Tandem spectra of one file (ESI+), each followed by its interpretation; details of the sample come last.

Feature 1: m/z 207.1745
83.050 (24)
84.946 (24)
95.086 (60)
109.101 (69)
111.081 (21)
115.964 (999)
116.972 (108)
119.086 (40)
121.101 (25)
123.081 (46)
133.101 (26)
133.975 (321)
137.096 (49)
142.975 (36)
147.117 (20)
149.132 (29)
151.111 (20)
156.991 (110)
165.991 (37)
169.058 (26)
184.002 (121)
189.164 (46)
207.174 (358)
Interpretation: Composition C14H23O+; not identified further. This scan alone may not settle the call. Much of the strong signal is not assigned to this ion. Retention 10.1 min.

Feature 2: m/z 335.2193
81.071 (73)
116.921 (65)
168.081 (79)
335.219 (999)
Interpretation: Tentative composition C18H32NaO4+. Retention 10.1 min.

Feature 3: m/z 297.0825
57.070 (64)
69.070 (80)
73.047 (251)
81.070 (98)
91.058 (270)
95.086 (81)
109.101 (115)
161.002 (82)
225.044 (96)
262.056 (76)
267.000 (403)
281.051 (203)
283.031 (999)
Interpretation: Likely siloxane background ion. This scan alone may not settle the call. Retention 10.2 min.

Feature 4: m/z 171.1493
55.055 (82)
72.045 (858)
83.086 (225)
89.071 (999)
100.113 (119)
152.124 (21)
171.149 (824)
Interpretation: Ion C9H19N2O+, likely [M+H]+ of C9H18N2O; structure open. Retention 10.2 min.
Peak formulas, by exact mass: m/z 55.055 C4H7+; m/z 72.045 C3H6NO+ (loss of C6H13N); m/z 83.086 C6H11+ (loss of C3H8N2O); m/z 89.071 C3H9N2O+ (loss of C6H10); m/z 100.113 C6H14N+ (loss of C3H5NO); m/z 171.149 C9H19N2O+ (precursor)
Chance of each structure for C9H18N2O [M+H]+: 3-Cyclohexyl-1,1-dimethylurea, CN(C)C(=O)NC1CCCCC1: 15%; none of these: 85%

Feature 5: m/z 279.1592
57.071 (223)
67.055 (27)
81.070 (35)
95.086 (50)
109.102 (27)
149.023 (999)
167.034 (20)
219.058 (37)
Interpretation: [M+H]+ of C16H22O4; probably Dibutyl phthalate, CCCCOC(=O)c1ccccc1C(=O)OCCCC or a near isomer. Retention 10.2 min.
Peak formulas, by exact mass: m/z 57.071 C4H9+; m/z 95.086 C7H11+; m/z 149.023 C8H5O3+
Chance of each structure for C16H22O4 [M+H]+: Dibutyl phthalate, CCCCOC(=O)c1ccccc1C(=O)OCCCC: 81%; Diisobutyl phthalate, CC(C)COC(=O)c1ccccc1C(=O)OCC(C)C: 6%; none of these: 13%

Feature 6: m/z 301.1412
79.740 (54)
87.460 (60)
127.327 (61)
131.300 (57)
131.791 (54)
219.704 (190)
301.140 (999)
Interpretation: Tentative composition C16H22NaO4+. This scan alone may not settle the call. Retention 10.2 min.

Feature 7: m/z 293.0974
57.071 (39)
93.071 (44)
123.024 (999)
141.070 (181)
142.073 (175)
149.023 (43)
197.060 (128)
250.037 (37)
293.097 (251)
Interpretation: Ion C19H14FO2+, likely [M+H]+ of C19H13FO2; structure open. Likely class: Benzene and substituted derivatives. This scan alone may not settle the call. Retention 10.3 min.
Peak formulas, by exact mass: m/z 123.024 C7H4FO+; m/z 141.070 C11H9+; m/z 197.060 C13H9O2+ (loss of C6H5F); m/z 293.097 C19H14FO2+ (precursor)
Chance of each structure for C19H13FO2 [M+H]+: (2-fluorophenyl)-(4-phenoxyphenyl)methanone, O=C(c1ccc(Oc2ccccc2)cc1)c1ccccc1F: 12%; (4-fluorophenyl)-(4-phenoxyphenyl)methanone, O=C(c1ccc(F)cc1)c1ccc(Oc2ccccc2)cc1: 4%; none of these: 84%

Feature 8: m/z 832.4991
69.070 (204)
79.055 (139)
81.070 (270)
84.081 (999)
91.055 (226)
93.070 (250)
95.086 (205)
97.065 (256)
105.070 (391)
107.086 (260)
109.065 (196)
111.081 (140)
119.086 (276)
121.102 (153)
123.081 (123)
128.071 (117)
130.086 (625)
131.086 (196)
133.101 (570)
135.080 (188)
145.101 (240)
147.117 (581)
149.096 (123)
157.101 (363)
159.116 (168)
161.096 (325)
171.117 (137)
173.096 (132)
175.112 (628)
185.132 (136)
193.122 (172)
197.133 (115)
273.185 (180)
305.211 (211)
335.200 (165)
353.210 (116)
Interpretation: Small ions: 171.117 C13H15+, 157.101 C12H13+, 149.096 C10H13O+, 147.117 C11H15+, 145.101 C11H13+, 135.080 C9H11O+, 133.101 C10H13+, 131.086 C10H11+, 130.086 C6H12NO2+, 128.071 C6H10NO2+, 123.081 C8H11O+, 121.102 C9H13+, 119.086 C9H11+, 111.081 C7H11O+, 109.065 C7H9O+, 107.086 C8H11+, 105.070 C8H9+, 97.065 C6H9O+, 95.086 C7H11+, 93.070 C7H9+, 91.055 C7H7+, 84.081 C5H10N+, 81.070 C6H9+, 79.055 C6H7+. Possible markers: 91.055 (benzyl or tropylium), 84.081 (lysine or pipecolate immonium). Retention 10.3 min.

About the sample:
Acquired on: Q Exactive HF
Preparation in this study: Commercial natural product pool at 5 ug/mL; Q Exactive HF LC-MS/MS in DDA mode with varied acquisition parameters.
Sample: dose: 5 ug/mL; material: commercial natural products pool; method: DDA, dynamic exclusion on
Title: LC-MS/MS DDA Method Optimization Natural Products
